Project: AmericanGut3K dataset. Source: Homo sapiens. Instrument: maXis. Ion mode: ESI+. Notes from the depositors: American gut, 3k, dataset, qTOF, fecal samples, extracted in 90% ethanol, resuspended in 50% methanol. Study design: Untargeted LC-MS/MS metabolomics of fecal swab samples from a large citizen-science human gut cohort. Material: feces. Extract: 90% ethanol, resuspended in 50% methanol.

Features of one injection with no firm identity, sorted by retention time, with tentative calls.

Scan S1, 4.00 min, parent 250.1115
**STRONG [>50%]** 182.0494 [C6H8N5S+ (C5H8 lost)], 250.1116 [C11H16N5S+ (precursor)]
**MEDIUM [10-50%]** 134.0454 [C5H4N5+], 194.0478
**WEAK [<10%]** 137.0712, 142.0751, 165.0298, 167.0246, 183.0525, 219.1135
What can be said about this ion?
Likely formula C11H15N5S ([M+H]+, ion C11H16N5S+). A better scan would help confirm this.
Chance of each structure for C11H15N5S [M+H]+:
0.17 N-(3-methylbut-2-enyl)-2-methylsulfanyl-7H-purin-6-amine, CSc1nc(NCC=C(C)C)c2[nH]cnc2n1
0.83 none of these

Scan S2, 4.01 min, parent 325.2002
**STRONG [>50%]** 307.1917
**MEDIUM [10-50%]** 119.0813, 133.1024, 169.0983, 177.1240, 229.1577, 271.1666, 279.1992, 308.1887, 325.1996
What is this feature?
Ion formula probably C18H29O5+.

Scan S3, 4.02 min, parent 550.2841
**STRONG [>50%]** 207.0649 [C11H11O4+]
**MEDIUM [10-50%]** 117.0911 [C6H13O2+], 163.0365, 177.1114 [C8H17O4+], 208.0670, 533.2578 [C25H41O12+ (NH3 lost)], 547.3237, 547.3561, 548.3308, 550.2798 [C25H44NO12+ (precursor)]
What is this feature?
Ion formula probably C25H44NO12+. A better scan would help confirm this.

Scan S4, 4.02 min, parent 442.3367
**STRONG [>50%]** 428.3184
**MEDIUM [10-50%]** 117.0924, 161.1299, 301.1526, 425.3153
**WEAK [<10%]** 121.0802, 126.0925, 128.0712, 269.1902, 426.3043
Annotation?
Ion formula probably C21H48NO8+. A better scan would help confirm this.

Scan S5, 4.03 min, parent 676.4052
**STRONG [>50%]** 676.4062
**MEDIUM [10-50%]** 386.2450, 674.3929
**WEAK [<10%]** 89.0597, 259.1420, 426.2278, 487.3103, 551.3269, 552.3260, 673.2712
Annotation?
Fragments with one fitting formula: 89.0597 C4H9O2+. No confident formula. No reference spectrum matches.

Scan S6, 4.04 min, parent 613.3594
**STRONG [>50%]** 180.1025 [C10H14NO2+]
**MEDIUM [10-50%]** 133.0856, 305.1881 [C20H23N3+•], 610.3350, 611.3356
**WEAK [<10%]** 165.0979 [C4H13N4O3+], 173.1325 [C13H17+], 403.1803, 610.2984, 611.3899
What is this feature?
Ion formula probably C33H49N4O7+.

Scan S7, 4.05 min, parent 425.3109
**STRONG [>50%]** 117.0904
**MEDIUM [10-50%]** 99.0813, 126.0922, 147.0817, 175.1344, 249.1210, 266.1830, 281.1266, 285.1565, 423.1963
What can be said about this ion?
[M+H]+ of C21H44O8; best candidate, uncertain: PPG (7), CC(O)COC(C)COC(C)COC(C)COC(C)COC(C)COC(C)CO.

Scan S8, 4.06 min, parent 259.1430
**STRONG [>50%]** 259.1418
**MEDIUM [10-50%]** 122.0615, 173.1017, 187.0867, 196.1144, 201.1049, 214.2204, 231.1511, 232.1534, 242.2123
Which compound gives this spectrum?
No confident formula. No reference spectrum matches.

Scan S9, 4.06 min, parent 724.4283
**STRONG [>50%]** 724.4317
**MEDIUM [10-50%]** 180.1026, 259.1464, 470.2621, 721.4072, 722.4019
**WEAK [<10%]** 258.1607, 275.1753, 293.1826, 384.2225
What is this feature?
No confident formula. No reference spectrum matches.

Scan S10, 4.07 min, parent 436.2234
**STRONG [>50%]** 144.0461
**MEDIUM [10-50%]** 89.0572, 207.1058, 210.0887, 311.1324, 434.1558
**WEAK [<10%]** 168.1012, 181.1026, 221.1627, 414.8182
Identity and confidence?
The ion is C25H30N3O4+. A better scan would help confirm this. Some main peaks are unassigned, so the spectrum may be mixed.

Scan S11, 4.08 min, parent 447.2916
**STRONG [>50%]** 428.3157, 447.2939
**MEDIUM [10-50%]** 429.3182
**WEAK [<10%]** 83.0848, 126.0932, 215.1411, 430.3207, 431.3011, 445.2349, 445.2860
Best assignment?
Ion formula probably C21H44NaO8+. Another ion of the same compound would help confirm this.

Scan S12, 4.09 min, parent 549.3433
**STRONG [>50%]** 299.1753 [C18H23N2O2+], 300.1822 [C18H24N2O2+•], 549.3431 [C32H45N4O4+ (precursor)]
**MEDIUM [10-50%]** 301.1886 [C13H25N4O4+], 424.2627 [C30H34NO+], 425.2652
**WEAK [<10%]** 133.0868, 227.1552 [C15H19N2+], 426.2654 [C26H36NO4+], 547.3412
Annotation?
Likely formula C32H44N4O4 ([M+H]+, ion C32H45N4O4+). A better scan would help confirm this.

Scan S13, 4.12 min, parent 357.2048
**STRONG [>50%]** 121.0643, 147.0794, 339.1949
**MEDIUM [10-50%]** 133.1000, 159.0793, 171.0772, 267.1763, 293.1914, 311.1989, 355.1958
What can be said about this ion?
The ion is C22H29O4+. A better scan would help confirm this.

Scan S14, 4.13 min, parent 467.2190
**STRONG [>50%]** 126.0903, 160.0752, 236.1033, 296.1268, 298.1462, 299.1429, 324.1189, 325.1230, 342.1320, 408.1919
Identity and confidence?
Ion formula probably C26H31N2O6+. A better scan would help confirm this.

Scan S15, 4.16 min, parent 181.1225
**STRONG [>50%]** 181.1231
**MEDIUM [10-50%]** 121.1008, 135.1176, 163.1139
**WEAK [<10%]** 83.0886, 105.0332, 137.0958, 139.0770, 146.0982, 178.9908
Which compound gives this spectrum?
Likely formula C11H16O2 ([M+H]+, ion C11H17O2+).
